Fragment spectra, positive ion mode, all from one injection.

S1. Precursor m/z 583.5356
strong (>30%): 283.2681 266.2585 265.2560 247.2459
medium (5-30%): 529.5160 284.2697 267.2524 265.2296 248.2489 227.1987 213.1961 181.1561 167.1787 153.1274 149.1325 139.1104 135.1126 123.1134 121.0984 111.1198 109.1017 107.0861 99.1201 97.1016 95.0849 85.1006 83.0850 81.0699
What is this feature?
Low-mass fragments fit 167.1787 C12H23+, 153.1274 C10H17O+, 149.1325 C11H17+, 109.1017 C8H13+, 107.0861 C8H11+, 97.1016 C7H13+, 95.0849 C7H11+, 85.1006 C6H13+, 83.0850 C6H11+, 81.0699 C6H9+. No formula scored well. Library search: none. tR 553 s.

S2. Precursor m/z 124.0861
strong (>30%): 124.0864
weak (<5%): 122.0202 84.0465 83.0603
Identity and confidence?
The ion is C6H10N3+. This scan alone may not settle the call. tR 513 s.

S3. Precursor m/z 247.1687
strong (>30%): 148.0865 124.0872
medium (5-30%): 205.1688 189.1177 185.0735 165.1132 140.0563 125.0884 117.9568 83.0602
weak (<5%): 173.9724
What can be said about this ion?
Ion formula probably C12H19N6+. (p = 0.74). tR 602 s.
Fragment ions: 165.1132 C8H13N4+; 148.0865 C8H10N3+; 124.0872 C6H10N3+; 83.0602 C4H7N2+

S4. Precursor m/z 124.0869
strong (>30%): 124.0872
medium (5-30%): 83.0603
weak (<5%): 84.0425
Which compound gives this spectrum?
The ion is C6H10N3+. Class: Diazines. This scan alone may not settle the call. (p = 0.98). tR 562 s.
Fragment ions: 124.0872 C6H10N3+ (precursor); 83.0603 C4H7N2+

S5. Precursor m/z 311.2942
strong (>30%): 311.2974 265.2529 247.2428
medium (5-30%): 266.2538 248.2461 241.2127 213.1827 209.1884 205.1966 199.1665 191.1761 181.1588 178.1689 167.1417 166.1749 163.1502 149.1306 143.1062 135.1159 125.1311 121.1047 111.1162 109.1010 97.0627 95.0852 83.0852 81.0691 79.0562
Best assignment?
Low-mass fragments fit 125.1311 C9H17+, 111.1162 C8H15+, 109.1010 C8H13+, 95.0852 C7H11+, 83.0852 C6H11+, 81.0691 C6H9+. No formula scored well. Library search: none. tR 503 s.

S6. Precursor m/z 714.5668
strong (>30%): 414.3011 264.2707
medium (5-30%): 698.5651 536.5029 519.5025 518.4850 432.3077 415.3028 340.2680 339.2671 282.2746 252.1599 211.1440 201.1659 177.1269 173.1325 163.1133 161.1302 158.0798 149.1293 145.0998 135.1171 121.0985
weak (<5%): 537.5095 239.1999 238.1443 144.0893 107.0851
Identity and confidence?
The ion is C44H76NO6+. This scan alone may not settle the call. tR 507 s.

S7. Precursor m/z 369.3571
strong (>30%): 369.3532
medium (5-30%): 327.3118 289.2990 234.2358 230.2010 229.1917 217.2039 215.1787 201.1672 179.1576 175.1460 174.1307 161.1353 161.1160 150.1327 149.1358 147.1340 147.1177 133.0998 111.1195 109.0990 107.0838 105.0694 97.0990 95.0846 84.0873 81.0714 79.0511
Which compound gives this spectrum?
Low-mass fragments fit 133.0998 C10H13+, 105.0694 C8H9+, 95.0846 C7H11+. No formula scored well. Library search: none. tR 556 s.

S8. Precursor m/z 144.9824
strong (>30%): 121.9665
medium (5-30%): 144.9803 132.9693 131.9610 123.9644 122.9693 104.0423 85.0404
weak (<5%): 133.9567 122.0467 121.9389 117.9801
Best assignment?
Likely inorganic or metal-containing ion. (p = 0.80). tR 539 s.

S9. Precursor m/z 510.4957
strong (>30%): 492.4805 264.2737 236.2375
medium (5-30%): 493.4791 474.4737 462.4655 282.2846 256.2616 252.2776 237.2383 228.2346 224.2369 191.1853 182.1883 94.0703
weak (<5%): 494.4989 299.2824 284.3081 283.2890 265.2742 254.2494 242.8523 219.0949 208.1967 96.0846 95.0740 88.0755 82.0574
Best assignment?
Precursor loses H2O to 492.4805, 2 H2O to 474.4737. No formula scored well. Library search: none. tR 539 s.

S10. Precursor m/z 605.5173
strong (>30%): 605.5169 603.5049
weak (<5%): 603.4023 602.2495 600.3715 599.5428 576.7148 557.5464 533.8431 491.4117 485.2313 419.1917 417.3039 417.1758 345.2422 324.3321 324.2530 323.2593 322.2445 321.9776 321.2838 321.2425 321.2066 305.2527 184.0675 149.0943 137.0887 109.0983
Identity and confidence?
Ion formula probably C37H70N2O2P+. This scan alone may not settle the call. tR 553 s.

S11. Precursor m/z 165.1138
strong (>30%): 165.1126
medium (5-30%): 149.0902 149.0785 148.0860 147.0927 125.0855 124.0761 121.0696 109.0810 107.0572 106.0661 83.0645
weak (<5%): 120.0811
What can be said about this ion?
The ion is C8H13N4+. This scan alone may not settle the call. tR 600 s.

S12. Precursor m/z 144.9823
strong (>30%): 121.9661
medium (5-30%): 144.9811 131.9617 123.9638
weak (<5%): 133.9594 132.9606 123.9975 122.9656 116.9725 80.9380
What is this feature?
Likely inorganic or metal-containing ion. (p = 0.80). tR 600 s.

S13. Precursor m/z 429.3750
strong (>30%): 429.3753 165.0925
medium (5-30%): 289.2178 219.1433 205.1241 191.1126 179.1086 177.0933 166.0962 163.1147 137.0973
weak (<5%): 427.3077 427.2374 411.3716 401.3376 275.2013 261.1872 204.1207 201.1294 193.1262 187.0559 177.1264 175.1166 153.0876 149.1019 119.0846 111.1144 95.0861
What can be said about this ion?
Low-mass fragments fit 119.0846 C9H11+, 95.0861 C7H11+. No formula scored well. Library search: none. tR 522 s.

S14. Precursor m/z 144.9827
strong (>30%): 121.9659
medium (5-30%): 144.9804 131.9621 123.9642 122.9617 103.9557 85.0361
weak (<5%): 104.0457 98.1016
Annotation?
Likely inorganic or metal-containing ion. (p = 0.80). tR 570 s.

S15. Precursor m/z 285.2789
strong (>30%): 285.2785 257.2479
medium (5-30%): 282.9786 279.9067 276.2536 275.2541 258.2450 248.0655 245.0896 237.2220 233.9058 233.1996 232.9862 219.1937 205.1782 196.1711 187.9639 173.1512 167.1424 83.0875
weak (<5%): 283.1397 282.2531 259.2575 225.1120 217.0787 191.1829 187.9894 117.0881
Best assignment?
The ion is C18H37O2+. tR 499 s.

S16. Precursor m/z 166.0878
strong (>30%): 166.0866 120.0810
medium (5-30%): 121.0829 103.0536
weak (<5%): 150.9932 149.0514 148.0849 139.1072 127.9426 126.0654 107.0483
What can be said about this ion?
Precursor loses CH2O2 to 120.0810. Low-mass fragments fit 120.0810 C8H10N+. Commonly read as 120.0810 (phenylalanine immonium), though other structures fit. No formula scored well. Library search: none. tR 588 s.

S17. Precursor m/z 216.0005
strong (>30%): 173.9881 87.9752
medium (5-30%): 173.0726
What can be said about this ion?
Ion formula probably C8H11BrNO+. This scan alone may not settle the call. Much of the strong signal is not assigned to this ion. tR 567 s.

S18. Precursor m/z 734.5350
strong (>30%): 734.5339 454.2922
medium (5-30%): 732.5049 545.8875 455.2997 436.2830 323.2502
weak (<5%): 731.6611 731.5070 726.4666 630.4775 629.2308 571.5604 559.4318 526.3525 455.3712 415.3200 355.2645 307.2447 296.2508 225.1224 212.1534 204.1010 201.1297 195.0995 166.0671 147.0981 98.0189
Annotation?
Ion C44H73NNaO6+, likely [M+Na]+ of C44H73NO6; structure open. Another ion of the same compound would help confirm this. (p = 0.73). tR 503 s.
Fragment ions: 734.5339 C44H73NNaO6+ (precursor); 526.3525 C32H48NO5+; 436.2830 C28H38NO3+; 415.3200 C27H43O3+; 307.2447 C16H35O5+; 204.1010 C12H14NO2+; 195.0995 C11H15O3+

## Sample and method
Species: Homo sapiens
Instrument: maXis
Sample metadata: method: reverse phase C18, ESI positive, maXis II; extract: methanol-water (1:1); clinical group: healthy; material: feces
Data set: twin study
